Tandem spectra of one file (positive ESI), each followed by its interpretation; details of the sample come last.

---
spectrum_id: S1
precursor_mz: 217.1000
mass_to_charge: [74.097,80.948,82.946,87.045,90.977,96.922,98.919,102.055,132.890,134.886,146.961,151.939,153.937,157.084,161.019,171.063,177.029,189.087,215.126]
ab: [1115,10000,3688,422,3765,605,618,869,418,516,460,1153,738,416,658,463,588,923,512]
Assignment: Low-mass fragments fit 102.055 C4H8NO2+, 74.097 C4H12N+. Elutes at 196 s.

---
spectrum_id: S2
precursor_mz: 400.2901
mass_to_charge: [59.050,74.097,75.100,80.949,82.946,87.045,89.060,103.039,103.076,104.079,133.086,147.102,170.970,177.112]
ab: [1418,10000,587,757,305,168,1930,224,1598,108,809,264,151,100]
annotation: ["C3H7O+",null,null,null,null,null,"C4H9O2+",null,"C5H11O2+",null,null,null,null,null]
Assignment: Tentative composition C18H42NO8+. Elutes at 189 s.

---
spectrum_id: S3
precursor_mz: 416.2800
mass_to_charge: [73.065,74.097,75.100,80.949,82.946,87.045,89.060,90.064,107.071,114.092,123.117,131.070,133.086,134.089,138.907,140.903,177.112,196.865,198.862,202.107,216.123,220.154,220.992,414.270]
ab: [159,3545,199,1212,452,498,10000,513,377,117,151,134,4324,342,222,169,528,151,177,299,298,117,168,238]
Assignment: Low-mass fragments fit 89.060 C4H9O2+, 74.097 C4H12N+. Possible markers: 89.060 (polyethylene glycol unit). Elutes at 194 s.

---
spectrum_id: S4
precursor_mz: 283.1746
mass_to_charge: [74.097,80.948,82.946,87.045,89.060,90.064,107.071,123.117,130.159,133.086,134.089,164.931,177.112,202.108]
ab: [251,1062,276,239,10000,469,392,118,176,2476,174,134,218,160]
annotation: [null,null,null,null,"C4H9O2+",null,null,null,null,null,null,null,null,null]
Assignment: [M+H]+ of C12H26O7; probably Hexaethylene glycol, OCCOCCOCCOCCOCCOCCO or a near isomer. Elutes at 193 s.
Ranked candidates for C12H26O7 [M+H]+: Hexaethylene glycol, OCCOCCOCCOCCOCCOCCO (41%) | none of these (59%)

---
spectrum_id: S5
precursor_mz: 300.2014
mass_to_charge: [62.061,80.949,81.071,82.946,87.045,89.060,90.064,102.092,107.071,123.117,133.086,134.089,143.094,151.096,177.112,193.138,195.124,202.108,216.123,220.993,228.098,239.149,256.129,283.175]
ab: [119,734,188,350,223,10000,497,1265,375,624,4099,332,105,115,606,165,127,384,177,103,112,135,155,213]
annotation: [null,null,null,null,null,"C4H9O2+",null,null,null,"C9H15+",null,null,null,null,null,null,null,null,null,null,null,null,null,null]
Assignment: [M+NH4]+ of C12H26O7; probably Hexaethylene glycol, OCCOCCOCCOCCOCCOCCO or a near isomer. Elutes at 198 s.
Ranked candidates for C12H26O7 [M+NH4]+: Hexaethylene glycol, OCCOCCOCCOCCOCCOCCO (24%) | none of these (76%)

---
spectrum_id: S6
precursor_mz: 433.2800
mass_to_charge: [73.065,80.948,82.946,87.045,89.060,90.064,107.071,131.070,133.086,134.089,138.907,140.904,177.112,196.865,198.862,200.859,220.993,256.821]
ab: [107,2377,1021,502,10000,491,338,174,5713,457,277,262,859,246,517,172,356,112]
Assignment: Candidate ion formulas, none certain: C22H41O8+ (53% of fragment height). The first would be C22H40O8 as [M+H]+. If C22H41O8+: assigned ions: 177.112 C8H17O4+, 89.060 C4H9O2+, 87.045 C4H7O2+. Elutes at 194 s.

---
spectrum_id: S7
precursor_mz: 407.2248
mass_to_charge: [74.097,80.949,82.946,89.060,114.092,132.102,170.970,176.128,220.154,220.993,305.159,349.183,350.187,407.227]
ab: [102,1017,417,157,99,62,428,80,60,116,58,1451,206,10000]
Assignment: Low-mass fragments fit 114.092 C6H12NO+, 89.060 C4H9O2+, 74.097 C4H12N+. Elutes at 196 s.

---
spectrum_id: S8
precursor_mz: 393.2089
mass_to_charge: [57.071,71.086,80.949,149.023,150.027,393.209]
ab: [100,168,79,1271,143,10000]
annotation: ["C4H9+","C5H11+",null,"C8H5O3+",null,"C16H34NaO9+ precursor"]
Assignment: Likely Octaethylene glycol, OCCOCCOCCOCCOCCOCCOCCOCCO (C16H34O9, [M+Na]+). Another ion of the same compound would help confirm this. Elutes at 188 s.

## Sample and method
Sample origin: Theonella swinhoei
MS platform: Q Exactive
Strain: yellow chemotype
Dataset: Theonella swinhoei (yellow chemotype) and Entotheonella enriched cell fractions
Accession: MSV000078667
